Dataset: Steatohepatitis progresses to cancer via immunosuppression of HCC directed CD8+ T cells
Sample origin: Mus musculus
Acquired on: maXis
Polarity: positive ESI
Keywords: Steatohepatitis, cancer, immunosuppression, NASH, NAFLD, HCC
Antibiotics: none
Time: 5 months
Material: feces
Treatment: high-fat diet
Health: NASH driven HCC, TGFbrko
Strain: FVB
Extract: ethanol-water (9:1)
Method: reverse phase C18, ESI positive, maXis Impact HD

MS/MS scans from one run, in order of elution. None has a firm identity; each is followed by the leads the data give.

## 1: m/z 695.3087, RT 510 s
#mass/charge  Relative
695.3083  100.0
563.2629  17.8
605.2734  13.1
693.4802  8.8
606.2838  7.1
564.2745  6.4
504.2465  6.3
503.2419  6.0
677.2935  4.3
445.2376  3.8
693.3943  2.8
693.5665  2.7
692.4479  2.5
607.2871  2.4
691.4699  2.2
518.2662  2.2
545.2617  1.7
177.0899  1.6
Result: Tentative composition C39H43N4O8+. A better scan would help confirm this. Confidence 0.79.
Possible structures for C39H42N4O8 [M+H]+ (probability): C=Cc1c(C)c2cc3[nH]c(cc4nc(cc5nc(cc1[nH]2)C(C)=C5CCC(=O)OC1OC(CO)C(O)C1O)C(CCC(=O)O)=C4C)c(C)c3C=C, p=15% | not listed, p=85%
Fragment ions: m/z 695.3083 C39H43N4O8+ (precursor) | m/z 677.2935 C39H41N4O7+ | m/z 564.2745 C36H38NO5+

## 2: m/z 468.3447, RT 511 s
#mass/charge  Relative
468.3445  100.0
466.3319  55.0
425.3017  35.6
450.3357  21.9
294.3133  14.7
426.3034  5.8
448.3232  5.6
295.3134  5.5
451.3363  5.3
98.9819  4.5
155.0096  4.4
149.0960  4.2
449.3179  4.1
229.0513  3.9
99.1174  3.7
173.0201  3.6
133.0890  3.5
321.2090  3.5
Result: Ion formula C23H51NO6P+; adduct and structure open.

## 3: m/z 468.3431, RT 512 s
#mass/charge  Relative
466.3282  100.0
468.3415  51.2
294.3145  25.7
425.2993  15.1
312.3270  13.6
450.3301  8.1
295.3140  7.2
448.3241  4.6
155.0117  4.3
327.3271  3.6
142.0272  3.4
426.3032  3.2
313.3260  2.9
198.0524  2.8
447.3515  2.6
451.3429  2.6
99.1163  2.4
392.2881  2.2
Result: Ranked ion formulas (unconfirmed): C25H46N3O5+, score 0.17.

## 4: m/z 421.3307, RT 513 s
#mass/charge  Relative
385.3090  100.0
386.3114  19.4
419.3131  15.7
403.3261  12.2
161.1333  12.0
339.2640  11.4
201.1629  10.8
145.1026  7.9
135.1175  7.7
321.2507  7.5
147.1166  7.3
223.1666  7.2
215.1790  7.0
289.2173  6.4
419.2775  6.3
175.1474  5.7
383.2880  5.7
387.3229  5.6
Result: [M+H]+ of C26H44O4; a weak lead is CCOC(=O)CCC(C)C1CCC2C3CCC4CC(O)CCC4(C)C3CC(O)C12C or something close to it. Likely class: Steroids and steroid derivatives. Confidence 0.64.
Possible structures for C26H44O4 [M+H]+ (probability): CCOC(=O)CCC(C)C1CCC2C3CCC4CC(O)CCC4(C)C3CC(O)C12C, p=19% | CCOC(=O)CCC(C)C1CCC2C3CC(O)C4CC(O)CCC4(C)C3CCC12C, p=6% | CCOC(=O)CCC(C)C1CCC2C3C(O)CC4CC(O)CCC4(C)C3CCC12C, p=5% | not listed, p=70%
Fragment ions: m/z 385.3090 C26H41O2+ | m/z 289.2173 C19H29O2+ | m/z 215.1790 C16H23+ | m/z 201.1629 C15H21+ | m/z 175.1474 C13H19+ | m/z 161.1333 C12H17+ | m/z 147.1166 C11H15+ | m/z 135.1175 C10H15+

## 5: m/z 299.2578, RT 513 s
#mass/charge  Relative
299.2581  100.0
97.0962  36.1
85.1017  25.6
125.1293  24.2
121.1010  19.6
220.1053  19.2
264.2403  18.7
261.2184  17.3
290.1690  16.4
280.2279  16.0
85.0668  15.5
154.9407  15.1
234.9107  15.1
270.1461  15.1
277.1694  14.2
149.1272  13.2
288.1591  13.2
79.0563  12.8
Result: Tentative composition C18H35O3+. Some main peaks are unassigned, so the spectrum may be mixed.

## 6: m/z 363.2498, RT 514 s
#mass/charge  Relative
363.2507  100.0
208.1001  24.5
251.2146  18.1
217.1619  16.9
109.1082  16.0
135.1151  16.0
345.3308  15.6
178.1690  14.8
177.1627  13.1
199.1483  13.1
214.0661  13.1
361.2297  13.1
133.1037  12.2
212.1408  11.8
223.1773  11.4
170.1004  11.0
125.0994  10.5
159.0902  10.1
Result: Tentative composition C20H36NaO4+. A better scan would help confirm this.

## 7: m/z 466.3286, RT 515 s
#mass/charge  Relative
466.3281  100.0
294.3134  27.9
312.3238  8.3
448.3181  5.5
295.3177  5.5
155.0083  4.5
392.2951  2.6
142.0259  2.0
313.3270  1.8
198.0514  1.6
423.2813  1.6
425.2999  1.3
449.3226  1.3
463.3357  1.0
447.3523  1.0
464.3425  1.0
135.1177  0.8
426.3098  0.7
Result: Ion formula C23H49NO6P+; adduct and structure open. A better scan would help confirm this.

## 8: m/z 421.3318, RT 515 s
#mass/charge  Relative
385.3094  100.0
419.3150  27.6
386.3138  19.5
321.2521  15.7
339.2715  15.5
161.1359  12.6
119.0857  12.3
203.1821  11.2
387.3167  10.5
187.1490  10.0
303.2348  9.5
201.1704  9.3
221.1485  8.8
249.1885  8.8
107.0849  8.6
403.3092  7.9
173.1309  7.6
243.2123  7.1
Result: Tentative composition C26H45O4+. Confidence 0.86.
Possible structures for C26H44O4 [M+H]+ (probability): Obeticholic acid, CCC1C(O)C2C3CCC(C(C)CCC(=O)O)C3(C)CCC2C2(C)CCC(O)CC12, p=26% | CCOC(=O)CCC(C)C1CCC2C3C(O)CC4CC(O)CCC4(C)C3CCC12C, p=12% | CCOC(=O)CCC(C)C1CCC2C3CCC4CC(O)CCC4(C)C3CC(O)C12C, p=12% | COC(=O)CCC(C)C1CCC2C3C(CCC12C)C1(C)CCC(O)CC1CC3(C)O, p=4% | CCC1(O)CC2CC(O)CCC2(C)C2CCC3(C)C(C(C)CCC(=O)O)CCC3C21, p=4% | not listed, p=42%
Fragment ions: m/z 385.3094 C26H41O2+ | m/z 243.2123 C18H27+ | m/z 187.1490 C14H19+ | m/z 119.0857 C9H11+ | m/z 107.0849 C8H11+

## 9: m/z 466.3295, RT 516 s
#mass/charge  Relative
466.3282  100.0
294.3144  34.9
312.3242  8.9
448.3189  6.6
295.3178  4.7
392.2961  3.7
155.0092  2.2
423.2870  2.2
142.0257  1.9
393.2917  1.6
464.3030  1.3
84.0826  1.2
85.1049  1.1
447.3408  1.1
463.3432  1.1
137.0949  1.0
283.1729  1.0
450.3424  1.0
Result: Tentatively the lipid LPE O-18:1 (C23H48NO6P, [M+H]+). A better scan would help confirm this. Confidence 0.69.
Fragment ions: m/z 466.3282 C23H49NO6P+ (precursor) | m/z 448.3189 C23H47NO5P+ | m/z 423.2870 C21H44O6P+ | m/z 312.3242 C20H42NO+ | m/z 294.3144 C20H40N+ | m/z 142.0257 C2H9NO4P+

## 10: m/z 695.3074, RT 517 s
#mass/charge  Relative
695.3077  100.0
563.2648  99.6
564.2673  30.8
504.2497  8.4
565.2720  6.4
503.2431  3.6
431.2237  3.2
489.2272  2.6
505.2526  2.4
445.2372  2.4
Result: [M+H]+ of C39H42N4O8; a weak lead is C=Cc1c(C)c2cc3[nH]c(cc4nc(cc5nc(cc1[nH]2)C(C)=C5CCC(=O)OC1OC(CO)C(O)C1O)C(CCC(=O)O)=C4C)c(C)c3C=C or something close to it. Confidence 0.51.
Possible structures for C39H42N4O8 [M+H]+ (probability): C=Cc1c(C)c2cc3[nH]c(cc4nc(cc5nc(cc1[nH]2)C(C)=C5CCC(=O)OC1OC(CO)C(O)C1O)C(CCC(=O)O)=C4C)c(C)c3C=C, p=41% | C=CC1=C(C)C2=CC3=NC(=CC4=NC(=CC5=NC(=CC1=N2)C(C)=C5CC)C(C)=C4CCC(=O)O)C(CCC(=O)OC1OCC(O)C(O)C1O)=C3C (in silico), p=3% | not listed, p=56%
Fragment ions: m/z 695.3077 C39H43N4O8+ (precursor) | m/z 504.2497 C29H34N3O5+

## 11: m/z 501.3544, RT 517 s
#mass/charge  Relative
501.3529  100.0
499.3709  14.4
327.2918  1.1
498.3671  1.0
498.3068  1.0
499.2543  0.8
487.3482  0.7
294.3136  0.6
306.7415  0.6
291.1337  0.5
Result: Tentative composition C29H50NaO5+. Another ion of the same compound would help confirm this.

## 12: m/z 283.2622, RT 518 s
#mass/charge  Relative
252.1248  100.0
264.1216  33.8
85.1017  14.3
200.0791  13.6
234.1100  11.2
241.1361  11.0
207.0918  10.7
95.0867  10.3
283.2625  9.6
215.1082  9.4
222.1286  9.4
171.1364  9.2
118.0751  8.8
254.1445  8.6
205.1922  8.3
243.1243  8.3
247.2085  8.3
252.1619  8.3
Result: Tentative composition C18H35O2+. Some main peaks are unassigned, so the spectrum may be mixed.

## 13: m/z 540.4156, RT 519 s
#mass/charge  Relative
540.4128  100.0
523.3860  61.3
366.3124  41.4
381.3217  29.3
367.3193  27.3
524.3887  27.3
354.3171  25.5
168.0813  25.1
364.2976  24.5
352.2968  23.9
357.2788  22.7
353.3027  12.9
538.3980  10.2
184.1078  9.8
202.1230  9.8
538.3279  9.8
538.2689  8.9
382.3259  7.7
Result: Ion formula C33H54N3O3+; adduct and structure open. A better scan would help confirm this. Confidence 0.94.
Fragment ions: m/z 540.4128 C33H54N3O3+ (precursor) | m/z 366.3124 C21H40N3O2+ | m/z 357.2788 C24H37O2+ | m/z 354.3171 C25H40N+ | m/z 352.2968 C20H38N3O2+ | m/z 202.1230 C13H16NO+ | m/z 184.1078 C8H14N3O2+ | m/z 168.0813 C12H10N+

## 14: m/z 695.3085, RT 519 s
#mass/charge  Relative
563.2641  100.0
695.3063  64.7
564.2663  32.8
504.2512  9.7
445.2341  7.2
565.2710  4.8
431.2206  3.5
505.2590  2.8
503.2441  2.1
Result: [M+H]+ of C39H42N4O8; a weak lead is C=Cc1c(C)c2cc3[nH]c(cc4nc(cc5nc(cc1[nH]2)C(C)=C5CCC(=O)OC1OC(CO)C(O)C1O)C(CCC(=O)O)=C4C)c(C)c3C=C or something close to it. Confidence 0.51.
Possible structures for C39H42N4O8 [M+H]+ (probability): C=Cc1c(C)c2cc3[nH]c(cc4nc(cc5nc(cc1[nH]2)C(C)=C5CCC(=O)OC1OC(CO)C(O)C1O)C(CCC(=O)O)=C4C)c(C)c3C=C, p=41% | C=CC1=C(C)C2=CC3=NC(=CC4=NC(=CC5=NC(=CC1=N2)C(C)=C5CC)C(C)=C4CCC(=O)O)C(CCC(=O)OC1OCC(O)C(O)C1O)=C3C (in silico), p=3% | not listed, p=56%
Fragment ions: m/z 695.3063 C39H43N4O8+ (precursor) | m/z 445.2341 C24H33N2O6+

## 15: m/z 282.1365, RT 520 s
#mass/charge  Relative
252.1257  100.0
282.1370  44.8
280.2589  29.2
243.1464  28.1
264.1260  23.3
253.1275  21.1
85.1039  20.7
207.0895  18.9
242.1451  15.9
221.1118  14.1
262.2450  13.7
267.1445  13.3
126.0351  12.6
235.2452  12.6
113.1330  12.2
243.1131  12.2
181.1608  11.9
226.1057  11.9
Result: Neutral losses: H2O to 264.1260, CH2O to 252.1257. Small ions: 113.1330 C8H17+.
